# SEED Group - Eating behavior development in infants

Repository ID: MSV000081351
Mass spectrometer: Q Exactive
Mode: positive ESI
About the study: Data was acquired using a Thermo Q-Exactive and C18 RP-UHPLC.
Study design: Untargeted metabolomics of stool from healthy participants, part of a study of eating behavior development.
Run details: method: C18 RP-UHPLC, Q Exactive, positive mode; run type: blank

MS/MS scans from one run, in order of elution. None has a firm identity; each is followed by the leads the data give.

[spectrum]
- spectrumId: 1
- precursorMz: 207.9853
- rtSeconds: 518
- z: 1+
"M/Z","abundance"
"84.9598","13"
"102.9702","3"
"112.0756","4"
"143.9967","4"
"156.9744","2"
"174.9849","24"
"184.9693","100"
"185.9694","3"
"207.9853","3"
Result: Likely inorganic or metal-containing ion. (p = 0.80)

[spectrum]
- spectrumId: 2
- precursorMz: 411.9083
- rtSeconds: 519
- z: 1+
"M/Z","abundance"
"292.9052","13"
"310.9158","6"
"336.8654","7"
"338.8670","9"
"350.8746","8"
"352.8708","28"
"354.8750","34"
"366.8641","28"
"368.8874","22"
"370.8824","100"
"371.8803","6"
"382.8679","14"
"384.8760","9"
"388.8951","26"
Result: Likely inorganic or metal-containing ion. (p = 0.80)

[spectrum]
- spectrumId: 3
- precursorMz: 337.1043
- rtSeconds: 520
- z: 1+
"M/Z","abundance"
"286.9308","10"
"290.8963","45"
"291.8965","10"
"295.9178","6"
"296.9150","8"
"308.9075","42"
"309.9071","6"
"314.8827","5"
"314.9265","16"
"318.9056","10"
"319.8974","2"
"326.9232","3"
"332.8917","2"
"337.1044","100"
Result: Tentative composition C18H18NaO5+. Another ion of the same compound would help confirm this. Some main peaks are unassigned, so the spectrum may be mixed.

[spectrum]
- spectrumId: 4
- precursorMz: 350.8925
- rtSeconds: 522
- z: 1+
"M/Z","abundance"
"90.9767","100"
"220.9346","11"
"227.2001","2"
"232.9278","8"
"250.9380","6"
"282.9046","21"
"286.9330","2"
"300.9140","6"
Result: Likely inorganic or metal-containing ion. (p = 0.80)

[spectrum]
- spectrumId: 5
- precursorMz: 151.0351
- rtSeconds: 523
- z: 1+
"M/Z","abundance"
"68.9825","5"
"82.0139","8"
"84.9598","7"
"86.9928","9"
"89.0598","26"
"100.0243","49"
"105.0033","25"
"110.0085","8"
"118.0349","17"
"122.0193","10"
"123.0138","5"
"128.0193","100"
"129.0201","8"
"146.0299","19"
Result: Likely magnesium adduct ion: MgC5H7N2O2+. (p = 0.79)

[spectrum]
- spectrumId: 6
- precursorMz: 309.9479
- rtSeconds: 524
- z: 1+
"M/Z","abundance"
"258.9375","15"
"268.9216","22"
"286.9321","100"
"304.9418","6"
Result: Likely inorganic or metal-containing ion. (p = 0.80)

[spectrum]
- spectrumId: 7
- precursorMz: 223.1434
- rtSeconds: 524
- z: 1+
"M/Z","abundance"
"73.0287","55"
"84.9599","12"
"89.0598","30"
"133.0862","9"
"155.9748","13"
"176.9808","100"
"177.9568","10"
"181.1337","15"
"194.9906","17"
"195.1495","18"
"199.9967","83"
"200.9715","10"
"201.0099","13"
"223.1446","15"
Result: Precursor loses CO to 195.1495, C2H2O to 181.1337. By mass alone: 89.0598 C4H9O2+, 73.0287 C3H5O2+. Commonly read as 89.0598 (polyethylene glycol unit), though other structures fit. Formula: undetermined. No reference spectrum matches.

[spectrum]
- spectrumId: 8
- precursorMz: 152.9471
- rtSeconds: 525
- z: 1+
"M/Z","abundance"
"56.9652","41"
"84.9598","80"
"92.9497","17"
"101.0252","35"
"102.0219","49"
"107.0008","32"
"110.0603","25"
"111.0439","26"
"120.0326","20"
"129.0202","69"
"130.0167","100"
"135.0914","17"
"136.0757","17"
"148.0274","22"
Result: Formula: undetermined. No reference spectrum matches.

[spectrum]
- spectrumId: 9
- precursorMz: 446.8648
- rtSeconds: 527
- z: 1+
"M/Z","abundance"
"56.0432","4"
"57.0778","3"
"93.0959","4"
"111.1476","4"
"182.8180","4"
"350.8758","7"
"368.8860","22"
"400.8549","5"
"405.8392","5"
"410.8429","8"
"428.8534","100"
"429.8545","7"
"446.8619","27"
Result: Likely inorganic or metal-containing ion. (p = 0.80)

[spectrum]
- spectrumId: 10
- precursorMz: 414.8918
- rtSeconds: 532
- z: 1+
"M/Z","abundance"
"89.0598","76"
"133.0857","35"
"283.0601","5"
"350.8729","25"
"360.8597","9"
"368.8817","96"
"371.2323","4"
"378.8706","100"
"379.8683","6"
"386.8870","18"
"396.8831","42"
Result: Likely inorganic or metal-containing ion. (p = 0.80)

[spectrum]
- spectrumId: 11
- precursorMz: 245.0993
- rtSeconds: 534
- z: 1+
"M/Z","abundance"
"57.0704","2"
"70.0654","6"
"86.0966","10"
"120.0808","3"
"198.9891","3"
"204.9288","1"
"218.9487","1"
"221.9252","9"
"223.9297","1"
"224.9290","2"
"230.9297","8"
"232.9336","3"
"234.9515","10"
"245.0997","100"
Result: By mass alone: 120.0808 C8H10N+, 86.0966 C5H12N+, 70.0654 C4H8N+, 57.0704 C4H9+. Commonly read as 120.0808 (phenylalanine immonium), 86.0966 (leucine or isoleucine immonium), 70.0654 (proline immonium), though other structures fit. Formula: undetermined. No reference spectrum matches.

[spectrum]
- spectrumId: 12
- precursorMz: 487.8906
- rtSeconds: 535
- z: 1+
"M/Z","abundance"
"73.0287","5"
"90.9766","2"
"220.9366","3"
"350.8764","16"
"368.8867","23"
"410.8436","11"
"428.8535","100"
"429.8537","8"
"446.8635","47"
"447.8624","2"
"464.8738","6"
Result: Likely inorganic or metal-containing ion. (p = 0.80)

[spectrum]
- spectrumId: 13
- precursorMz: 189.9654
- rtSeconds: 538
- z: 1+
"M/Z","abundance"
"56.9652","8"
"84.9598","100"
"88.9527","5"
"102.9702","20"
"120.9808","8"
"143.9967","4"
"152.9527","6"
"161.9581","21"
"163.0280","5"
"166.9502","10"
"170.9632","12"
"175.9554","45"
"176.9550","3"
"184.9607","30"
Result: Likely inorganic or metal-containing ion. (p = 0.80)

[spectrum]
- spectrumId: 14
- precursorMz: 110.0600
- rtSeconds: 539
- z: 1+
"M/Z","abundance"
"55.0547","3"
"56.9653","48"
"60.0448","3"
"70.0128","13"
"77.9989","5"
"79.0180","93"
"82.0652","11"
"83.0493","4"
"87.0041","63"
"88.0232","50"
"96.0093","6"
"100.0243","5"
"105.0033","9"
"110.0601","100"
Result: The ion is C6H8NO+. A better scan would help confirm this.

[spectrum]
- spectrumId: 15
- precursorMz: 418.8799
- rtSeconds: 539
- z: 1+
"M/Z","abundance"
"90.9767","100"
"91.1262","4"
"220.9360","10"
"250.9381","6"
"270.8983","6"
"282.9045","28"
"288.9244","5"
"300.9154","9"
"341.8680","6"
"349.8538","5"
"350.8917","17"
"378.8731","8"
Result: Likely inorganic or metal-containing ion. (p = 0.80)

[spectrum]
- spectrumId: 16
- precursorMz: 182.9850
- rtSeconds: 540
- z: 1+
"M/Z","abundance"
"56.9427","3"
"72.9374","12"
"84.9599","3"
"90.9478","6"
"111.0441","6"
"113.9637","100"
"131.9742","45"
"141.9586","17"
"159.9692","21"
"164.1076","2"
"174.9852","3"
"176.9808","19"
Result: Likely inorganic or metal-containing ion. (p = 0.80)

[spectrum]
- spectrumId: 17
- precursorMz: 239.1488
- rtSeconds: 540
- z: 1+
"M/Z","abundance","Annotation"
"73.0287","5","C3H5O2+"
"84.9598","23",""
"89.0598","100","C4H9O2+ from *CCOCCO"
"102.9701","4",""
"133.0860","41","C6H13O3+ from *CCOCCOCCO"
"151.0968","3",""
"177.1123","3",""
"195.1229","12","C8H19O5+ (C2H4O lost)"
"198.0008","4",""
"206.9670","3",""
"216.0121","3",""
"216.9504","16",""
"234.9615","21",""
"239.1486","7","C10H23O6+ precursor"
Result: Likely pentaethylene glycol, OCCOCCOCCOCCOCCO (C10H22O6, [M+H]+). Class: Organooxygen compounds. (p = 0.87).
Structure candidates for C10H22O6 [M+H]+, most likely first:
- 0.87 pentaethylene glycol, OCCOCCOCCOCCOCCO
- 0.13 something else

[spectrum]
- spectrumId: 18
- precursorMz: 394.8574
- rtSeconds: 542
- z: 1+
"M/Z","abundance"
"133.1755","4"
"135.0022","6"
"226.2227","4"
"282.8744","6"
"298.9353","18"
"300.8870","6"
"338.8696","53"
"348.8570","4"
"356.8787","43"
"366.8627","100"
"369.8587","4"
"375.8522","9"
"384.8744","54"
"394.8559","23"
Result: Likely inorganic or metal-containing ion. (p = 0.80)

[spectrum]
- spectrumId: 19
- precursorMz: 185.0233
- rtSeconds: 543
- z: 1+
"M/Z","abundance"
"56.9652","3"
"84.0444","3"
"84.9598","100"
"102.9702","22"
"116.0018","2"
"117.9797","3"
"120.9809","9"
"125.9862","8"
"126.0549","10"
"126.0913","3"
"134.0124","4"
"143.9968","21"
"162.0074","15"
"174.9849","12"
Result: Likely calcium adduct ion: CaC5H9N2O3+. (p = 0.68)

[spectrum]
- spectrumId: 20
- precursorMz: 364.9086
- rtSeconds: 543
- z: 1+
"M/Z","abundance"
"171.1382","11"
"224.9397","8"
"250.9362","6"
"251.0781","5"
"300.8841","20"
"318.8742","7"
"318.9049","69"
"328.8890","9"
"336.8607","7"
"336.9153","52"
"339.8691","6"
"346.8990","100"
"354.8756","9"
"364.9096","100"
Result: Likely inorganic or metal-containing ion. (p = 0.80)

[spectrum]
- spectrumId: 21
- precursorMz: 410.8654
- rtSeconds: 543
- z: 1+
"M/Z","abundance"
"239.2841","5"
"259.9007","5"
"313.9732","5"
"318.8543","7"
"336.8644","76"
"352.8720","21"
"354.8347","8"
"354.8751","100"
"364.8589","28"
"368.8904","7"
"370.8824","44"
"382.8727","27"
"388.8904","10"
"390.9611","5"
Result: Likely inorganic or metal-containing ion. (p = 0.80)

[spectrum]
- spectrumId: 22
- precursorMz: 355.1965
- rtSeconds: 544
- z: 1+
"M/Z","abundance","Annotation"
"73.0287","87","C3H5O2+"
"89.0597","100","C4H9O2+"
"90.9766","9",""
"133.0862","52","C6H13O3+"
"290.8967","27",""
"304.9082","8",""
"308.9071","50",""
"314.8776","44",""
"318.8817","15",""
"320.8883","15",""
"323.8748","8",""
"327.8862","27",""
"329.8934","16",""
"332.8792","11",""
Result: Ion C15H31O9+, likely [M+H]+ of C15H30O9; structure open. (p = 0.74).
Structure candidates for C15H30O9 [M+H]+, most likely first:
- 0.23 O=C(O)CCOCCOCCOCCOCCOCCOCCO
- 0.12 O=COCCOCCOCCOCCOCCOCCOCCO (in silico)
- 0.65 something else

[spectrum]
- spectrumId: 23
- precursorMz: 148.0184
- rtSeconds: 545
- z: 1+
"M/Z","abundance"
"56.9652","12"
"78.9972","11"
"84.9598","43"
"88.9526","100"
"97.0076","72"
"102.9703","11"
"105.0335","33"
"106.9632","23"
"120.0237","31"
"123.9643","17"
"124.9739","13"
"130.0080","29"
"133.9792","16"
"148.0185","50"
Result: Precursor loses H2O to 130.0080, CO to 120.0237. Formula: undetermined. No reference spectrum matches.

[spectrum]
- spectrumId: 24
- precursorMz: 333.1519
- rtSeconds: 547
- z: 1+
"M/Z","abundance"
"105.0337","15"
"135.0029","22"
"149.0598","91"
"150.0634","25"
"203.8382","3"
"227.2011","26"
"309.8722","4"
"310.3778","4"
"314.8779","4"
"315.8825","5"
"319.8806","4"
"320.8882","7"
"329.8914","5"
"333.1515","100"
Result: Likely Diethylene glycol dibenzoate, O=C(OCCOCCOC(=O)c1ccccc1)c1ccccc1 (C18H18O5, [M+NH4]+). What was isolated is the M+1 isotope of that ion. (p = 0.72)

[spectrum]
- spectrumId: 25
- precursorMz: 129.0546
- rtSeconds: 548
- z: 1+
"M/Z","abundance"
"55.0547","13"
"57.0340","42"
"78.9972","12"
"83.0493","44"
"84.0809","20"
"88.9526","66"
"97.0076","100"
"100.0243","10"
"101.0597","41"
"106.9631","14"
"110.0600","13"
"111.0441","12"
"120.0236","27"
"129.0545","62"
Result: Precursor loses H2O to 111.0441, CO to 101.0597, CH2O2 to 83.0493, C2H2O3 to 55.0547. By mass alone: 111.0441 C6H7O2+, 101.0597 C5H9O2+, 83.0493 C5H7O+, 57.0340 C3H5O+, 55.0547 C4H7+. Formula: undetermined. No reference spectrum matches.

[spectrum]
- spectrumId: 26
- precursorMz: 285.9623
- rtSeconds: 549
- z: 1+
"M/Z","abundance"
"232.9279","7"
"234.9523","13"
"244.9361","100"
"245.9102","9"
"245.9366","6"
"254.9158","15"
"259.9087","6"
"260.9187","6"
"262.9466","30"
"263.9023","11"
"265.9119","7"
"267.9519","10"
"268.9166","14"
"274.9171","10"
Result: Likely inorganic or metal-containing ion. (p = 0.80)

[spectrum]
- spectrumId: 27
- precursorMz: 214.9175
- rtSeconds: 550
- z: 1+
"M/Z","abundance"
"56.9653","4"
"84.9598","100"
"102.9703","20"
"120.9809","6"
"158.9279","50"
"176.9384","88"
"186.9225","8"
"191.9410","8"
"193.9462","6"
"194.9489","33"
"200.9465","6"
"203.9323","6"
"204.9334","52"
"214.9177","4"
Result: Likely inorganic or metal-containing ion. (p = 0.80)

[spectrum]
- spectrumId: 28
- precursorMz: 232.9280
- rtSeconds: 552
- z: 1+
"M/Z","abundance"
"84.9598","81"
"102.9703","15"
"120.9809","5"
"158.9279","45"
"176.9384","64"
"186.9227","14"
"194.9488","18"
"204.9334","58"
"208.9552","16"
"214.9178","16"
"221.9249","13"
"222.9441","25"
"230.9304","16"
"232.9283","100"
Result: Likely inorganic or metal-containing ion. (p = 0.80)

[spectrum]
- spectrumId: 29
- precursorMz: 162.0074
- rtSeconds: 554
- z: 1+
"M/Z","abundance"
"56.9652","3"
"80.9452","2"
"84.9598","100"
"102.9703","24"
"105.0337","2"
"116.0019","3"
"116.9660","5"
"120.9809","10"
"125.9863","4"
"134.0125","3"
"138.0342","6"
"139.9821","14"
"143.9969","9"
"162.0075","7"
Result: Likely metal adduct ion. (p = 0.64)
